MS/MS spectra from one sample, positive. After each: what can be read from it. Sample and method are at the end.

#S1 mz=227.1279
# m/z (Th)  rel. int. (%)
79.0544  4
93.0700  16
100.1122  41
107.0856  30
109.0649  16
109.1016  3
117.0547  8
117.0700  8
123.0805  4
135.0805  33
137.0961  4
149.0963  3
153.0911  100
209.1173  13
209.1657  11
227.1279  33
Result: Likely formula C12H18O4 ([M+H]+, ion C12H19O4+). Estimated probability 0.76. Retention time: 4.5 min.
Peak assignments: 227.1279 C12H19O4+ precursor; 209.1173 C12H17O3+ loss of H2O; 153.0911 C9H13O2+ loss of C3H6O2; 135.0805 C9H11O+ loss of C3H8O3; 117.0700 C9H9+ loss of C3H10O4; 117.0547 C5H9O3+ loss of C7H10O; 109.0649 C7H9O+ loss of C5H10O3; 107.0856 C8H11+ loss of C4H8O4; 93.0700 C7H9+ loss of C5H10O4; 79.0544 C6H7+ loss of C6H12O4

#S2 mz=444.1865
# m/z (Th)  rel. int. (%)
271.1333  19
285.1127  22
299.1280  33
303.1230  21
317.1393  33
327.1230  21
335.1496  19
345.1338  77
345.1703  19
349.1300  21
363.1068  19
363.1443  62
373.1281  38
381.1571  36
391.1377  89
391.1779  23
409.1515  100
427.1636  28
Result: Likely formula C20H26O10 ([M+NH4]+, ion C20H30NO10+). Estimated probability 0.97. Retention time: 4.5 min.
Peak assignments: 373.1281 C20H21O7+ loss of H9NO3; 363.1443 C19H23O7+ loss of CH7NO3; 363.1068 C18H19O8+ loss of C2H11NO2; 345.1338 C19H21O6+ loss of CH9NO4; 335.1496 C18H23O6+ loss of C2H7NO4; 327.1230 C19H19O5+ loss of CH11NO5; 317.1393 C18H21O5+ loss of C2H9NO5; 303.1230 C17H19O5+ loss of C3H11NO5; 299.1280 C18H19O4+ loss of C2H11NO6; 285.1127 C17H17O4+ loss of C3H13NO6; 271.1333 C17H19O3+ loss of C3H11NO7

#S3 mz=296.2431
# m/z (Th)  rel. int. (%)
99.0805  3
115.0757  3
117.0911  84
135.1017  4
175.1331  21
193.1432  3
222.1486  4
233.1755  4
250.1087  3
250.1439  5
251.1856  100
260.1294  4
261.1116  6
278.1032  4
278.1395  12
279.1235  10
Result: [M+NH4]+ of C14H30O5; best candidate, uncertain: CCOCC(C)OCC(C)OCC(C)OCC(C)O. Class: Organooxygen compounds. Estimated probability 0.60. Retention time: 4.7 min.
Ranked candidates for C14H30O5 [M+NH4]+: 60% CCOCC(C)OCC(C)OCC(C)OCC(C)O; 6% 2-[2-[2-(2-ethoxypropoxy)propoxy]propoxy]propan-1-ol, CCOC(C)COC(C)COC(C)COC(C)CO; 34% something else
Peak assignments: 251.1856 C12H27O5+ loss of C2H7N; 233.1755 C12H25O4+ loss of C2H9NO; 135.1017 C6H15O3+ loss of C8H19NO2; 117.0911 C6H13O2+ loss of C8H21NO3

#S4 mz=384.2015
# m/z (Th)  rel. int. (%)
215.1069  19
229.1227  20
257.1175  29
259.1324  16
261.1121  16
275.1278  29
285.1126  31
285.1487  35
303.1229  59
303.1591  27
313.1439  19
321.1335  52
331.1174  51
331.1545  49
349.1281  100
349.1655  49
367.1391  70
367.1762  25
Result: Likely formula C19H26O7 ([M+NH4]+, ion C19H30NO7+). Estimated probability 0.98. Retention time: 4.7 min.
Peak assignments: 367.1762 C19H27O7+ loss of NH3; 349.1655 C19H25O6+ loss of H2O + NH3; 331.1545 C19H23O5+ loss of 2 H2O + NH3; 321.1335 C17H21O6+ loss of C2H9NO; 313.1439 C19H21O4+ loss of H9NO3; 303.1591 C18H23O4+ loss of CH7NO3; 303.1229 C17H19O5+ loss of C2H11NO2; 285.1487 C18H21O3+ loss of CH9NO4; 285.1126 C17H17O4+ loss of C2H13NO3; 275.1278 C16H19O4+ loss of C3H11NO3; 259.1324 C16H19O3+ loss of C3H11NO4; 257.1175 C16H17O3+ loss of C3H13NO4

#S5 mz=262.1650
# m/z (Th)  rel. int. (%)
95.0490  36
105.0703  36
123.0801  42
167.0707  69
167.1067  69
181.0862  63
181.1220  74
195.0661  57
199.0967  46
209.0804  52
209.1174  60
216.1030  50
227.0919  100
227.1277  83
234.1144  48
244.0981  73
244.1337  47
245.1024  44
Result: Ion formula C12H24NO5+; adduct and structure open. A better scan would help confirm this. Estimated probability 0.96. Retention time: 4.7 min.
Peak assignments: 227.1277 C12H19O4+ loss of H2O + NH3; 209.1174 C12H17O3+ loss of 2 H2O + NH3; 199.0967 C10H15O4+ loss of C2H9NO; 181.1220 C11H17O2+ loss of CH7NO3; 181.0862 C10H13O3+ loss of C2H11NO2; 167.1067 C10H15O2+ loss of C2H9NO3; 167.0707 C9H11O3+ loss of C3H13NO2; 123.0801 C8H11O+ loss of C4H13NO4; 105.0703 C8H9+ loss of C4H15NO5; 95.0490 C6H7O+ loss of C6H17NO4

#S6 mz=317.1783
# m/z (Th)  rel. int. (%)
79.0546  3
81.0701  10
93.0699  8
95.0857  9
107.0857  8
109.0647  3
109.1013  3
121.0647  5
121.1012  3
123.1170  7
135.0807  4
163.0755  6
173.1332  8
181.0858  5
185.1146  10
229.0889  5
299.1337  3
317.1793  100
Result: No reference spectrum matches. No formula scored well. Small ions: 123.1170 C9H15+, 121.1012 C9H13+, 109.1013 C8H13+, 109.0647 C7H9O+, 107.0857 C8H11+, 95.0857 C7H11+, 93.0699 C7H9+, 81.0701 C6H9+, 79.0546 C6H7+. Retention time: 4.9 min.

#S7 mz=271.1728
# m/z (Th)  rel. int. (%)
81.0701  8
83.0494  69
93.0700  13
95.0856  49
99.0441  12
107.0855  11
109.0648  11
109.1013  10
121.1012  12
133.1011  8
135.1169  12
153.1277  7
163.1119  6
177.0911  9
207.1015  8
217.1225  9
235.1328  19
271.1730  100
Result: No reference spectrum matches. Candidate ion formulas, none certain: C15H27O2S+ (score 0.64, explains 78%). Under C15H27O2S+: assigned ions: 163.1119 C11H15O+, 153.1277 C10H17O+, 135.1169 C10H15+, 133.1011 C10H13+, 121.1012 C9H13+, 109.1013 C8H13+, 109.0648 C7H9O+, 107.0855 C8H11+, 99.0441 C5H7O2+, 95.0856 C7H11+, 93.0700 C7H9+, 83.0494 C5H7O+, 81.0701 C6H9+. Retention time: 4.9 min.

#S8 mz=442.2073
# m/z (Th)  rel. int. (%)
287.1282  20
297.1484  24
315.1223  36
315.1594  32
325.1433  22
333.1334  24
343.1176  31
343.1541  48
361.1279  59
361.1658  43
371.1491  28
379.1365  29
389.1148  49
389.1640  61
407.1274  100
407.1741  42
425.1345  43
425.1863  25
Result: Likely formula C21H28O9 ([M+NH4]+, ion C21H32NO9+). Estimated probability 0.90. Retention time: 4.9 min.
Peak assignments: 371.1491 C21H23O6+ loss of H9NO3; 361.1658 C20H25O6+ loss of CH7NO3; 361.1279 C19H21O7+ loss of C2H11NO2; 343.1541 C20H23O5+ loss of CH9NO4; 343.1176 C19H19O6+ loss of C2H13NO3; 333.1334 C18H21O6+ loss of C3H11NO3; 325.1433 C20H21O4+ loss of CH11NO5; 315.1594 C19H23O4+ loss of C2H9NO5; 315.1223 C18H19O5+ loss of C3H13NO4; 297.1484 C19H21O3+ loss of C2H11NO6

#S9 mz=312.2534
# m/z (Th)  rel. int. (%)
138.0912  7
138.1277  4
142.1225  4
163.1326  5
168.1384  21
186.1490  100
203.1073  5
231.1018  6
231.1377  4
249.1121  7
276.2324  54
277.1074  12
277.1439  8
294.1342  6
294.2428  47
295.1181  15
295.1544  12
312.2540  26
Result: Likely formula C18H33NO3 ([M+H]+, ion C18H34NO3+). Estimated probability 0.77. Retention time: 4.9 min.
Peak assignments: 312.2540 C18H34NO3+ precursor; 294.2428 C18H32NO2+ loss of H2O; 276.2324 C18H30NO+ loss of 2 H2O; 186.1490 C10H20NO2+ loss of C8H14O; 168.1384 C10H18NO+ loss of C8H16O2; 163.1326 C8H19O3+ loss of C10H15N; 138.0912 C8H12NO+ loss of C10H22O2

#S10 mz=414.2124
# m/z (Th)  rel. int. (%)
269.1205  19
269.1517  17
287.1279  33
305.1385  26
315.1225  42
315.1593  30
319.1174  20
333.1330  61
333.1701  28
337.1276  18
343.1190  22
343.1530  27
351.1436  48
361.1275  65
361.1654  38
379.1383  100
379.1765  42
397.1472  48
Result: Likely formula C20H28O8 ([M+NH4]+, ion C20H32NO8+). Estimated probability 0.97. Retention time: 4.9 min.
Peak assignments: 379.1765 C20H27O7+ loss of H2O + NH3; 361.1654 C20H25O6+ loss of 2 H2O + NH3; 351.1436 C18H23O7+ loss of C2H9NO; 337.1276 C17H21O7+ loss of C3H11NO; 333.1701 C19H25O5+ loss of CH7NO3; 333.1330 C18H21O6+ loss of C2H11NO2; 319.1174 C17H19O6+ loss of C3H13NO2; 315.1593 C19H23O4+ loss of CH9NO4; 315.1225 C18H19O5+ loss of C2H13NO3; 305.1385 C17H21O5+ loss of C3H11NO3; 287.1279 C17H19O4+ loss of C3H13NO4

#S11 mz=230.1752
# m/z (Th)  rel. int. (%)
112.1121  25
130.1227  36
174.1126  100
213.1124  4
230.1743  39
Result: [M+H]+ of C12H23NO3, probably Icaridin, CCC(C)OC(=O)N1CCCCC1CCO. Class: Piperidines. Estimated probability 0.81. Retention time: 4.9 min.
Ranked candidates for C12H23NO3 [M+H]+: 81% Icaridin, CCC(C)OC(=O)N1CCCCC1CCO; 19% something else
Peak assignments: 230.1743 C12H24NO3+ precursor; 174.1126 C8H16NO3+ loss of C4H8; 130.1227 C7H16NO+ loss of C5H8O2; 112.1121 C7H14N+ loss of C5H10O3

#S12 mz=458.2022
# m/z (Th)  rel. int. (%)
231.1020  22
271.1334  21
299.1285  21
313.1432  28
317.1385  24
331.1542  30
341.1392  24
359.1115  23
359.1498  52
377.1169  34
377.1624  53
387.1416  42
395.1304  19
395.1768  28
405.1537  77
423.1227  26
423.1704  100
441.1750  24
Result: Likely formula C21H28O10 ([M+NH4]+, ion C21H32NO10+). Estimated probability 0.86. Retention time: 5.0 min.
Peak assignments: 441.1750 C21H29O10+ loss of NH3; 405.1537 C21H25O8+ loss of 2 H2O + NH3; 359.1498 C20H23O6+ loss of CH9NO4; 341.1392 C20H21O5+ loss of CH11NO5; 331.1542 C19H23O5+ loss of C2H9NO5; 317.1385 C18H21O5+ loss of C3H11NO5; 313.1432 C19H21O4+ loss of C2H11NO6; 299.1285 C18H19O4+ loss of C3H13NO6; 231.1020 C14H15O3+

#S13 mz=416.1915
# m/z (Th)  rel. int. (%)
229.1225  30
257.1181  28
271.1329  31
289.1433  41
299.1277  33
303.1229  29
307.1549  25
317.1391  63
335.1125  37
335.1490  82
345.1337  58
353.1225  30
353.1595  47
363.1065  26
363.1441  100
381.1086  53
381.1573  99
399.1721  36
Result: Likely formula C19H26O9 ([M+NH4]+, ion C19H30NO9+). Estimated probability 0.89. Retention time: 5.0 min.
Peak assignments: 363.1441 C19H23O7+ loss of 2 H2O + NH3; 353.1595 C18H25O7+ loss of CH5NO2; 353.1225 C17H21O8+ loss of C2H9NO; 345.1337 C19H21O6+ loss of H9NO3; 335.1490 C18H23O6+ loss of CH7NO3; 335.1125 C17H19O7+ loss of C2H11NO2; 317.1391 C18H21O5+ loss of CH9NO4; 307.1549 C17H23O5+ loss of C2H7NO4; 303.1229 C17H19O5+ loss of C2H11NO4; 299.1277 C18H19O4+ loss of CH11NO5; 289.1433 C17H21O4+ loss of C2H9NO5; 271.1329 C17H19O3+ loss of C2H11NO6; 257.1181 C16H17O3+ loss of C3H13NO6

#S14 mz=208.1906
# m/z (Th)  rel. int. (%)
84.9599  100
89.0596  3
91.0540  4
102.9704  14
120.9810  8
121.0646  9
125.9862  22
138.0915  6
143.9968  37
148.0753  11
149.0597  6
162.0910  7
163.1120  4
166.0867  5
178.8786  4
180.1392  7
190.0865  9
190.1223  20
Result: Best ion formula, uncertain: C10H26NO3+. This spectrum alone may not be enough to confirm it. Much of the strong signal is not assigned to this ion. Retention time: 5.0 min.

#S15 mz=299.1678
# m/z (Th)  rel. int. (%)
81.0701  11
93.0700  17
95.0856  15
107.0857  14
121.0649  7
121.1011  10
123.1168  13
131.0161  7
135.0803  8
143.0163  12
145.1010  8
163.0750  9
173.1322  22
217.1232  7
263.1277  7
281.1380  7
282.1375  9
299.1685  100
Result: Best ion formula, uncertain: C16H27O3S+. A better scan would help confirm this. Estimated probability 0.74. Retention time: 5.0 min.
Peak assignments: 299.1685 C16H27O3S+ precursor; 217.1232 C14H17O2+ loss of C2H10OS; 173.1322 C13H17+ loss of C3H10O3S; 163.0750 C10H11O2+ loss of C6H16OS; 145.1010 C11H13+ loss of C5H14O3S; 143.0163 C6H7O2S+ loss of C10H20O; 135.0803 C9H11O+ loss of C7H16O2S; 131.0161 C5H7O2S+ loss of C11H20O; 123.1168 C9H15+ loss of C7H12O3S; 121.1011 C9H13+ loss of C7H14O3S; 121.0649 C8H9O+ loss of C8H18O2S; 107.0857 C8H11+ loss of C8H16O3S; 95.0856 C7H11+; 93.0700 C7H9+; 81.0701 C6H9+

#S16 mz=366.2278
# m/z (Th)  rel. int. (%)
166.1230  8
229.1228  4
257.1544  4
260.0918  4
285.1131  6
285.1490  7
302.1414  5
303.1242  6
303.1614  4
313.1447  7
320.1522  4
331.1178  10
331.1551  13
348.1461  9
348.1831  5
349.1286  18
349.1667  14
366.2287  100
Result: Best ion formula, uncertain: C20H32NO5+. This spectrum alone may not be enough to confirm it. Retention time: 5.1 min.

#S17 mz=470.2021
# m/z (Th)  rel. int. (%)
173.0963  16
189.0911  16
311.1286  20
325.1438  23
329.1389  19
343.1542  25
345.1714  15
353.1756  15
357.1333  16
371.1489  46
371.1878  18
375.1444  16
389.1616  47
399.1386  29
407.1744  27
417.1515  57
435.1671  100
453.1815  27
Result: Likely formula C22H28O10 ([M+NH4]+, ion C22H32NO10+). Retention time: 5.1 min.

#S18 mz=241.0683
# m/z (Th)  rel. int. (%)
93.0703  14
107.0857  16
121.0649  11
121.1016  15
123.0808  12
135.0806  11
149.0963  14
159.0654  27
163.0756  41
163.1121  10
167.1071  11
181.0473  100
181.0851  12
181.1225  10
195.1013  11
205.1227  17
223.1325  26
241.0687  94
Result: [M+Na]+ of C9H14O6; best candidate, uncertain: triacetin, CC(=O)OCC(COC(C)=O)OC(C)=O. Estimated probability 0.67. Retention time: 5.1 min.
Ranked candidates for C9H14O6 [M+Na]+: 67% triacetin, CC(=O)OCC(COC(C)=O)OC(C)=O; 33% something else
Peak assignments: 241.0687 C9H14NaO6+ precursor; 181.0473 C7H10NaO4+ loss of C2H4O2; 159.0654 C7H11O4+ loss of C2H3NaO2; 123.0808 C8H11O+ loss of CH3NaO5; 121.0649 C8H9O+ loss of CH5NaO5; 93.0703 C7H9+ loss of C2H5NaO6

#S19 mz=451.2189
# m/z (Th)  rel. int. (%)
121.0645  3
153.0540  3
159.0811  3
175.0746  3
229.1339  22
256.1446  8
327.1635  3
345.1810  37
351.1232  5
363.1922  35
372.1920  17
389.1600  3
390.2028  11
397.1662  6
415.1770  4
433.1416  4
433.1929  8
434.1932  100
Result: Best ion formula, uncertain: C21H31N4O7+. Estimated probability 0.55. Retention time: 5.2 min.
Peak assignments: 434.1932 C21H28N3O7+ loss of NH3; 390.2028 C20H28N3O5+ loss of CH3NO2; 372.1920 C20H26N3O4+ loss of CH5NO3; 363.1922 C19H27N2O5+ loss of C2H4N2O2; 345.1810 C19H25N2O4+ loss of C2H6N2O3; 256.1446 C15H18N3O+ loss of C6H13NO6; 229.1339 C14H17N2O+

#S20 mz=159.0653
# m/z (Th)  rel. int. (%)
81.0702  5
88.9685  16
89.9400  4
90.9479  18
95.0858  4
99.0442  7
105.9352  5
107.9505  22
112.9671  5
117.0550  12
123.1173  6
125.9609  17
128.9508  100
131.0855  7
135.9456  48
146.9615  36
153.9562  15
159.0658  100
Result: Reads as inorganic or metal-containing ion. Estimated probability 0.80. Retention time: 5.2 min.

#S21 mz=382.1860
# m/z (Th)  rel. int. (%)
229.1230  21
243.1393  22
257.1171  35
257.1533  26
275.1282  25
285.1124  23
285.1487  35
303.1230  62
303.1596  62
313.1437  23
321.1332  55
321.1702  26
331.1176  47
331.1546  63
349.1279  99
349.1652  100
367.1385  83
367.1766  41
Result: Best ion formula, uncertain: C19H28NO7+. Estimated probability 0.85. Retention time: 5.4 min.
Peak assignments: 321.1702 C18H25O5+ loss of CH3NO2; 321.1332 C17H21O6+ loss of C2H7NO; 303.1596 C18H23O4+ loss of CH5NO3; 303.1230 C17H19O5+ loss of C2H9NO2; 285.1487 C18H21O3+ loss of CH7NO4; 285.1124 C17H17O4+ loss of C2H11NO3; 275.1282 C16H19O4+ loss of C3H9NO3; 257.1533 C17H21O2+ loss of C2H7NO5; 257.1171 C16H17O3+ loss of C3H11NO4; 229.1230 C15H17O2+ loss of C4H11NO5

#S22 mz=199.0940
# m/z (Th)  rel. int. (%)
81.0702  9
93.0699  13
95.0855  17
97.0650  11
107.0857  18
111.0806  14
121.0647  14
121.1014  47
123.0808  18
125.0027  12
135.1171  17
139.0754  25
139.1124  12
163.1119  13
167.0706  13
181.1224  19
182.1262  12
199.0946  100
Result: Best ion formula, uncertain: C8H16NaO4+. Estimated probability 0.75. Retention time: 5.4 min.
Peak assignments: 199.0946 C8H16NaO4+ precursor; 139.0754 C8H11O2+ loss of H5NaO2; 123.0808 C8H11O+ loss of H5NaO3; 121.0647 C8H9O+ loss of H7NaO3; 111.0806 C7H11O+ loss of CH5NaO3; 107.0857 C8H11+ loss of H5NaO4; 97.0650 C6H9O+ loss of C2H7NaO3; 95.0855 C7H11+ loss of CH5NaO4; 93.0699 C7H9+ loss of CH7NaO4; 81.0702 C6H9+ loss of C2H7NaO4

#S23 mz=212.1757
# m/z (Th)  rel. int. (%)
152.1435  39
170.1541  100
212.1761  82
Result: Likely formula C11H21N3O ([M+H]+, ion C11H22N3O+). Estimated probability 0.82. Retention time: 5.4 min.
Peak assignments: 212.1761 C11H22N3O+ precursor; 170.1541 C10H20NO+ loss of CH2N2; 152.1435 C10H18N+ loss of CH4N2O

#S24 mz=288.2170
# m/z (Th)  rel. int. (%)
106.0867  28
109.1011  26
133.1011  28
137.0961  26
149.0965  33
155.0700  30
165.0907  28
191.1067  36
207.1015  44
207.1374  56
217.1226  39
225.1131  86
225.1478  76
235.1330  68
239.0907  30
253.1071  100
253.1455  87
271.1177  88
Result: Best ion formula, uncertain: C15H30NO4+. A better scan would help confirm this. Retention time: 5.5 min.

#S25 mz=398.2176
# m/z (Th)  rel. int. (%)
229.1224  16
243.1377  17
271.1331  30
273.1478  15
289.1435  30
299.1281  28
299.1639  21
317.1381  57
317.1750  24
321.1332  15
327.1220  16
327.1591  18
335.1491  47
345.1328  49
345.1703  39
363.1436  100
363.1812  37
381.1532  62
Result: Likely formula C20H28O7 ([M+NH4]+, ion C20H32NO7+). Estimated probability 0.95. Retention time: 5.5 min.
Peak assignments: 363.1812 C20H27O6+ loss of H2O + NH3; 345.1703 C20H25O5+ loss of 2 H2O + NH3; 335.1491 C18H23O6+ loss of C2H9NO; 327.1591 C20H23O4+ loss of H9NO3; 321.1332 C17H21O6+ loss of C3H11NO; 317.1750 C19H25O4+ loss of CH7NO3; 317.1381 C18H21O5+ loss of C2H11NO2; 299.1639 C19H23O3+ loss of CH9NO4; 299.1281 C18H19O4+ loss of C2H13NO3; 289.1435 C17H21O4+ loss of C3H11NO3; 271.1331 C17H19O3+ loss of C3H13NO4

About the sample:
Source given for the study: environmental samples
MS platform: Q Exactive
Setting: coral reef
Material: reef water dissolved organic matter
Project: Moorea2021 Diel PearlJam Recharge
